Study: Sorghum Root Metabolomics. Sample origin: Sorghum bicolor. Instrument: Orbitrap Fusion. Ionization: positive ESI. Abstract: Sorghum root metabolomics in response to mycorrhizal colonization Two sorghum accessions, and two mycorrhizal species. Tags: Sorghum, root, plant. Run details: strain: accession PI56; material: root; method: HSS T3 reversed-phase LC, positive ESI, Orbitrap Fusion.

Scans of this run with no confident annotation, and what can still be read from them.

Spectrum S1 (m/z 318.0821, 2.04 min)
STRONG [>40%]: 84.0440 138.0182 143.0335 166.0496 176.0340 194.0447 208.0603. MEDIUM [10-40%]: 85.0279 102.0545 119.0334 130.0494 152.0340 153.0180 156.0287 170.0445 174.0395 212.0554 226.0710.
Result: Ion C12H16NO9+, likely [M+H]+ of C12H15NO9; structure open. Class: Carboxylic acids and derivatives.
Chance of each structure for C12H15NO9 [M+H]+: COC(=O)CC1(O)CC(=O)N(C(CCC(=O)O)C(=O)O)C1=O (in silico): 0.11; not listed: 0.89
Peak formulas, by exact mass: 84.0440: C4H6NO+; 85.0279: C4H5O2+; 102.0545: C4H8NO2+; 119.0334: C4H7O4+; 130.0494: C5H8NO3+; 138.0182: C6H4NO3+; 143.0335: C6H7O4+; 152.0340: C7H6NO3+; 153.0180: C7H5O4+; 156.0287: C6H6NO4+; 166.0496: C8H8NO3+; 170.0445: C7H8NO4+; 174.0395: C6H8NO5+; 176.0340: C9H6NO3+; 194.0447: C9H8NO4+; 208.0603: C10H10NO4+; 212.0554: C9H10NO5+; 226.0710: C10H12NO5+

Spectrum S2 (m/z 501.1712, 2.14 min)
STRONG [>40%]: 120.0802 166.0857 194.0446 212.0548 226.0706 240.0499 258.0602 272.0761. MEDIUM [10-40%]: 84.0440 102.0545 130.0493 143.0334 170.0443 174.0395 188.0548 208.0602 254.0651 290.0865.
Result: Ranked ion formulas (unconfirmed): C21H29N2O12+ (score 0.72, explains 97%). If right, neutral C21H28N2O12, [M+H]+. Assuming C21H29N2O12+: assigned ions: 290.0865 C11H16NO8+, 272.0761 C11H14NO7+, 258.0602 C10H12NO7+, 254.0651 C11H12NO6+, 240.0499 C10H10NO6+, 226.0706 C10H12NO5+, 212.0548 C9H10NO5+, 208.0602 C10H10NO4+, 194.0446 C9H8NO4+, 188.0548 C7H10NO5+, 174.0395 C6H8NO5+, 170.0443 C7H8NO4+, 166.0857 C9H12NO2+, 143.0334 C6H7O4+, 130.0493 C5H8NO3+, 120.0802 C8H10N+, 102.0545 C4H8NO2+, 84.0440 C4H6NO+.

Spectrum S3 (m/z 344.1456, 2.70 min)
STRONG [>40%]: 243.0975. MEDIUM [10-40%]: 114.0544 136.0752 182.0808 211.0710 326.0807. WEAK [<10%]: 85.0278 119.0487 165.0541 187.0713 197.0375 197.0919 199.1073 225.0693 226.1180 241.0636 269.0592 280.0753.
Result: Fragments with one fitting formula: 136.0752 C8H10NO+, 114.0544 C5H8NO2+. Commonly read as 136.0752 (tyrosine immonium), though other structures fit.

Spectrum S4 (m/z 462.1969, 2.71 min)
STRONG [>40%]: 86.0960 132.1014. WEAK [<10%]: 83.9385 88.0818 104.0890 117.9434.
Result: Best ion formula, uncertain: C20H32NO11+.
Peak formulas, by exact mass: 86.0960: C5H12N+; 132.1014: C6H14NO2+

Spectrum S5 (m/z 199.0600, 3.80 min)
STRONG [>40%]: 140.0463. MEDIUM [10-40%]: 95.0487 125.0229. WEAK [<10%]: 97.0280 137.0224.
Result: Likely Syringic acid, COc1cc(C(=O)O)cc(OC)c1O (C9H10O5, [M+H]+). Class: Benzene and substituted derivatives.
Chance of each structure for C9H10O5 [M+H]+: Syringic acid, COc1cc(C(=O)O)cc(OC)c1O: 0.75; not listed: 0.25
Peak formulas, by exact mass: 95.0487: C6H7O+; 97.0280: C5H5O2+; 125.0229: C6H5O3+; 137.0224: C7H5O3+; 140.0463: C7H8O3+•

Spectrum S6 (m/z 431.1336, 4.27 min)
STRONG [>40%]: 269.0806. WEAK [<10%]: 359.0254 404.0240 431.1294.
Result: Best ion formula, uncertain: C22H23O9+.
Peak formulas, by exact mass: 269.0806: C16H13O4+; 431.1294: C22H23O9+ precursor

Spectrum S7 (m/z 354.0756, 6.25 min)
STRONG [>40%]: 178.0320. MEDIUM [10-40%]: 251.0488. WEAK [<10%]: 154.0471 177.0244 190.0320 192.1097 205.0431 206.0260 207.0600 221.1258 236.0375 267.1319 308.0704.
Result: Best ion formula, uncertain: C14H16N3O6S+. Class: Carboxylic acids and derivatives.
Chance of each structure for C14H15N3O6S [M+H]+: NC(Cc1cc(O)c2c(c1)SCC(C(=O)O)=N2)C(=O)NCC(=O)O (in silico): 0.12; not listed: 0.88
Peak formulas, by exact mass: 178.0320: C9H8NOS+; 205.0431: C10H9N2OS+

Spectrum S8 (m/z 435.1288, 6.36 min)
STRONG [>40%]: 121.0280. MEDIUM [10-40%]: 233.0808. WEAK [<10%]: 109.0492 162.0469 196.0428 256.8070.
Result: Best ion formula, uncertain: C21H23O10+.
Peak formulas, by exact mass: 109.0492: C3H9O4+; 121.0280: C7H5O2+; 233.0808: C13H13O4+

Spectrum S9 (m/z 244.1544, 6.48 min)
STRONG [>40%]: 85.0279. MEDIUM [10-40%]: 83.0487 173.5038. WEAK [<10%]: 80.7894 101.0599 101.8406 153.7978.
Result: The ion is C12H22NO4+.
Peak formulas, by exact mass: 83.0487: C5H7O+; 85.0279: C4H5O2+; 101.0599: C5H9O2+

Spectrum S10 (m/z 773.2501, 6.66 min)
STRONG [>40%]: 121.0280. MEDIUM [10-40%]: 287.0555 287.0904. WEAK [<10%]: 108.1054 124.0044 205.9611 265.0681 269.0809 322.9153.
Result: Best ion formula, uncertain: C34H45O20+.
Peak formulas, by exact mass: 121.0280: C7H5O2+; 287.0904: C16H15O5+

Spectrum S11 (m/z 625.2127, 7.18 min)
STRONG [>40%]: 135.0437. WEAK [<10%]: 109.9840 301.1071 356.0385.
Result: Best ion formula, uncertain: C29H37O15+.
Peak formulas, by exact mass: 135.0437: C8H7O2+

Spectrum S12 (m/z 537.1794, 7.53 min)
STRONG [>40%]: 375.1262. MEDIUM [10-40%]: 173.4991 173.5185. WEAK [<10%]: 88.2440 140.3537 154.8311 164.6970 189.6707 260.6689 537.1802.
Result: Ion C20H34NaO15+, likely [M+Na]+ of C20H34O15; structure open. This ion alone may not settle the call.
Peak formulas, by exact mass: 375.1262: C16H23O10+; 537.1802: C20H34NaO15+ precursor

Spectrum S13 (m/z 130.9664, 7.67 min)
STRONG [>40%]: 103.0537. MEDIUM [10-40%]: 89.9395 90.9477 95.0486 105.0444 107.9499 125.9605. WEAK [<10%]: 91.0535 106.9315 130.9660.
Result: Likely iron adduct ion: FeC2H5NO2+.

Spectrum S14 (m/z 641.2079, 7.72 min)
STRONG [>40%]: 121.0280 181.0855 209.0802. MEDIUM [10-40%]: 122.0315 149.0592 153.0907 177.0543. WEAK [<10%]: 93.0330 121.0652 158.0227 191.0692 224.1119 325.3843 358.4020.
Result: Ion C29H37O16+, likely [M+H]+ of C29H36O16; structure open.
Peak formulas, by exact mass: 93.0330: C6H5O+; 121.0280: C7H5O2+; 121.0652: C8H9O+; 149.0592: C9H9O2+; 153.0907: C9H13O2+; 177.0543: C10H9O3+; 181.0855: C10H13O3+; 191.0692: C11H11O3+; 209.0802: C11H13O4+

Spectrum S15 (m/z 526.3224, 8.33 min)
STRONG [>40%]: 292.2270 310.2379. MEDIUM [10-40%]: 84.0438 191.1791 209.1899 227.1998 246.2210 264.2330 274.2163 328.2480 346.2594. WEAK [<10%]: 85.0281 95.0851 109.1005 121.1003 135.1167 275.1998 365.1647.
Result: Ion C24H48NO11+, likely [M+H]+ of C24H47NO11; structure open.

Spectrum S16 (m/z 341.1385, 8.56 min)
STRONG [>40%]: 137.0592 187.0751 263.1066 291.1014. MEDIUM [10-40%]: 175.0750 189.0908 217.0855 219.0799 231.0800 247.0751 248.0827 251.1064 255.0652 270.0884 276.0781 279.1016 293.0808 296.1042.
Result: Tentatively pinoresinol, COc1cc(C2OCC3C(c4ccc(O)c(OC)c4)OCC23)ccc1O or a related isomer (C20H22O6, [M+H-H2O]+).
Chance of each structure for C20H22O6 [M+H-H2O]+: pinoresinol, COc1cc(C2OCC3C(c4ccc(O)c(OC)c4)OCC23)ccc1O: 0.44; COc1cc(C2c3cc(O)c(OC)cc3CC3C(O)OCC23)ccc1O: 0.08; COc1cc(C2c3cc(O)c(OC)cc3C(O)C3COCC23)ccc1O: 0.07; not listed: 0.41
Peak formulas, by exact mass: 137.0592: C8H9O2+; 175.0750: C11H11O2+; 187.0751: C12H11O2+; 189.0908: C12H13O2+; 217.0855: C13H13O3+; 219.0799: C16H11O+; 231.0800: C17H11O+; 247.0751: C17H11O2+; 248.0827: C17H12O2+•; 251.1064: C17H15O2+; 263.1066: C18H15O2+; 270.0884: C16H14O4+•; 291.1014: C19H15O3+

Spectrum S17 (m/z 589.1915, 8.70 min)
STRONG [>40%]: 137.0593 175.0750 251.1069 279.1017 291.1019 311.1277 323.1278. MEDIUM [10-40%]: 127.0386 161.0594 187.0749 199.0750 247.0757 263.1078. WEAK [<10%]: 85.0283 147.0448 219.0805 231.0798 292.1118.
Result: The ion is C29H33O13+.

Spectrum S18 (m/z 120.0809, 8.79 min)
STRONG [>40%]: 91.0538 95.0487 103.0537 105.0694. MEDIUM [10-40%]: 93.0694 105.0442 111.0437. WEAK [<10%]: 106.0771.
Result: The ion is C8H10N+.

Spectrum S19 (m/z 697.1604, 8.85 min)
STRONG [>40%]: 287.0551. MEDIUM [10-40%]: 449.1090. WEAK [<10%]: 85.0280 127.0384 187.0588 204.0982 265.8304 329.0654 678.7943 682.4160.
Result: Ion C30H33O19+, likely [M+H]+ of C30H32O19; structure open.

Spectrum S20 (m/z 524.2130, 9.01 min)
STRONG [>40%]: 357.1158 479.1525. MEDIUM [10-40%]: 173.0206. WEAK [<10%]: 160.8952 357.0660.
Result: Ion C25H34NO11+, likely [M+NH4]+ of C25H30O11; structure open. This scan alone may not settle the call.
Peak formulas, by exact mass: 357.1158: C16H21O9+; 479.1525: C23H27O11+

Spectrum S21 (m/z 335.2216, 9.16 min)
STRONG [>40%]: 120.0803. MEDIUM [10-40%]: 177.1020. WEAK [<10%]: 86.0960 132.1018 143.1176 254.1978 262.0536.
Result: Fragments with one fitting formula: 132.1018 C6H14NO2+, 120.0803 C8H10N+, 86.0960 C5H12N+. Commonly read as 120.0803 (phenylalanine immonium), though other structures fit.

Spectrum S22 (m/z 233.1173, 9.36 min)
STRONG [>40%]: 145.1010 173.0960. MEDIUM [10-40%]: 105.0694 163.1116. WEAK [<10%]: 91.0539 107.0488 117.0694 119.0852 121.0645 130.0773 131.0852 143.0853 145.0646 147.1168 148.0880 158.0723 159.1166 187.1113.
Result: Ion C14H17O3+, likely [M+H]+ of C14H16O3; structure open.
Peak formulas, by exact mass: 91.0539: C7H7+; 105.0694: C8H9+; 107.0488: C7H7O+; 117.0694: C9H9+; 119.0852: C9H11+; 121.0645: C8H9O+; 131.0852: C10H11+; 143.0853: C11H11+; 145.0646: C10H9O+; 145.1010: C11H13+; 147.1168: C11H15+; 159.1166: C12H15+; 163.1116: C11H15O+; 173.0960: C12H13O+; 187.1113: C13H15O+

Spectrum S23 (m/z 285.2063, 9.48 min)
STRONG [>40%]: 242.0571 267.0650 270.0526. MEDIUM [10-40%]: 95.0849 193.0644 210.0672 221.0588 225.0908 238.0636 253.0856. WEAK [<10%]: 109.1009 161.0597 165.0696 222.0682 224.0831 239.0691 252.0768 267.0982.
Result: Best ion formula, uncertain: C16H29O4+. This spectrum alone may not be enough to confirm it.

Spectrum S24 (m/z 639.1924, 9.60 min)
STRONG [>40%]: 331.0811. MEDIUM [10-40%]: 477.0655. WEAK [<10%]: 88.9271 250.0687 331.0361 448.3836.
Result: The ion is C29H35O16+.

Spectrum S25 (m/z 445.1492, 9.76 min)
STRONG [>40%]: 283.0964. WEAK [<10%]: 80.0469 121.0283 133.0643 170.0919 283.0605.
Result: Best ion formula, uncertain: C23H25O9+.
Chance of each structure for C23H24O9 [M+H]+: EiM07-15903, COc1ccc(-c2cc(=O)oc3c(C)c(OC4OC(CO)C(O)C(O)C4O)ccc23)cc1: 0.11; not listed: 0.89
Peak formulas, by exact mass: 121.0283: C7H5O2+; 283.0964: C17H15O4+
